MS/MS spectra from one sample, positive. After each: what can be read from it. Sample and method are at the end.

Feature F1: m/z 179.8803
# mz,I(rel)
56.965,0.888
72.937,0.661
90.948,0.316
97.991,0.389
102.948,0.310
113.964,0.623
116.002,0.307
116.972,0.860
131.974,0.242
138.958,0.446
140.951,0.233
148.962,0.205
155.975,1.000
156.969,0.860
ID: Reads as inorganic or metal-containing ion. Estimated probability 0.80. It comes off at 12.3 min.

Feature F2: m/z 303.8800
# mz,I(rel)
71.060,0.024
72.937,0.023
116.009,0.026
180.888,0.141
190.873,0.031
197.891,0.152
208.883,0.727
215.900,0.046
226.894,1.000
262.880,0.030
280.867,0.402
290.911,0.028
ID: Reads as inorganic or metal-containing ion. Estimated probability 0.80. It comes off at 12.4 min.

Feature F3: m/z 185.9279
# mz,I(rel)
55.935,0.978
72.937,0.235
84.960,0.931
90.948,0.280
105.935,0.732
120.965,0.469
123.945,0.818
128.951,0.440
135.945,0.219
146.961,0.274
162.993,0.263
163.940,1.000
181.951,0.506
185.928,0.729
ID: Reads as inorganic or metal-containing ion. Estimated probability 0.80. It comes off at 12.3 min.

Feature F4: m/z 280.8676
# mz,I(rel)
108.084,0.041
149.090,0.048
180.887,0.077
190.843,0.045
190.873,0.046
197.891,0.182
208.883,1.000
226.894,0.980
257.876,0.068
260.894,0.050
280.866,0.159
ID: Reads as inorganic or metal-containing ion. Estimated probability 0.80. It comes off at 12.2 min.

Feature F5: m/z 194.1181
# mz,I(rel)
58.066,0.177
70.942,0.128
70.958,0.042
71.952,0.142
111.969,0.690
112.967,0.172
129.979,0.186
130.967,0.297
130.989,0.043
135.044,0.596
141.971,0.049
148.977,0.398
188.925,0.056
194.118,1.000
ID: Ion formula C11H16NO2+; adduct and structure open. Some main peaks are unassigned, so the spectrum may be mixed. It comes off at 12.3 min.

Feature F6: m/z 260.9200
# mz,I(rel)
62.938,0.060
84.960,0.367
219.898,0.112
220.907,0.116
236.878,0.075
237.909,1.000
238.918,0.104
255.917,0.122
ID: Reads as inorganic or metal-containing ion. Estimated probability 0.80. It comes off at 12.4 min.

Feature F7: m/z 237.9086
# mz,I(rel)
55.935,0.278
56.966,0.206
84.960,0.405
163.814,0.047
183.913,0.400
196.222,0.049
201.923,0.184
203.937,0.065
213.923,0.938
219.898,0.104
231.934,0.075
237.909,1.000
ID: Reads as inorganic or metal-containing ion. Estimated probability 0.80. It comes off at 12.2 min.

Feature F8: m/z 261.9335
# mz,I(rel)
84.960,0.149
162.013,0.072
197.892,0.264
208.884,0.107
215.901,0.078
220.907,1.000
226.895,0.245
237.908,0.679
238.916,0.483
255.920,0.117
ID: Reads as inorganic or metal-containing ion. Estimated probability 0.80. It comes off at 12.3 min.

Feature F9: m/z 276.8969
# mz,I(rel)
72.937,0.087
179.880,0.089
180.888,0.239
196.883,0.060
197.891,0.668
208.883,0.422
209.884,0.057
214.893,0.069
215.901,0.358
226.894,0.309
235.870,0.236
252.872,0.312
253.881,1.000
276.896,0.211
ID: Reads as inorganic or metal-containing ion. Estimated probability 0.80. It comes off at 12.4 min.

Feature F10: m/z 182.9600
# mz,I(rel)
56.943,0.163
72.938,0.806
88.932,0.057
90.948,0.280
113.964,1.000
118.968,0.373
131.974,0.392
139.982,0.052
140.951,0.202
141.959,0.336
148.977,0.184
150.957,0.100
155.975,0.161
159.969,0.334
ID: Reads as inorganic or metal-containing ion. Estimated probability 0.80. It comes off at 12.4 min.

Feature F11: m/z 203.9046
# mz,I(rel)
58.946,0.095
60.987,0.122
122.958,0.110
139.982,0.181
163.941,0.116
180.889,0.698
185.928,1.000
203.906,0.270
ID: Reads as inorganic or metal-containing ion. This scan alone may not settle the call. Estimated probability 0.78. It comes off at 12.3 min.

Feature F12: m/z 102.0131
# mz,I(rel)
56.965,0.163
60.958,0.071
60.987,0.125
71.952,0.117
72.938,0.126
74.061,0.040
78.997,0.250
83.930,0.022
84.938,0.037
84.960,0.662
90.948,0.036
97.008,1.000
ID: Reads as inorganic or metal-containing ion. Estimated probability 0.80. It comes off at 12.3 min.

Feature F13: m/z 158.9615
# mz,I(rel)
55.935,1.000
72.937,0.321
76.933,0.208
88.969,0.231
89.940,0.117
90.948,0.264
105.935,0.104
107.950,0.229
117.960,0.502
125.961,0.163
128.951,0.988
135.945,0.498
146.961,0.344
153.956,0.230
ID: Reads as inorganic or metal-containing ion. Estimated probability 0.80. It comes off at 12.2 min.

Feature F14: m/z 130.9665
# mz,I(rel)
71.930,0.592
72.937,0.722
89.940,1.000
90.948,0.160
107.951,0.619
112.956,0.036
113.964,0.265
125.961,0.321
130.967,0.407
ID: Reads as inorganic or metal-containing ion. Estimated probability 0.80. It comes off at 12.3 min.

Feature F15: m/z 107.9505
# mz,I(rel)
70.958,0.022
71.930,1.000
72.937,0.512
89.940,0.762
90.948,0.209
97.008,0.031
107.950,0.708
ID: Reads as inorganic or metal-containing ion. Estimated probability 0.80. It comes off at 12.4 min.

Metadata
Organism or sample type: Mus musculus
Mass spectrometer: Q Exactive
Extract: methanol-water (1:1)
Method: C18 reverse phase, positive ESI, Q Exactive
Sex: female
Study: ABX 3D Mouse Plates 17-21
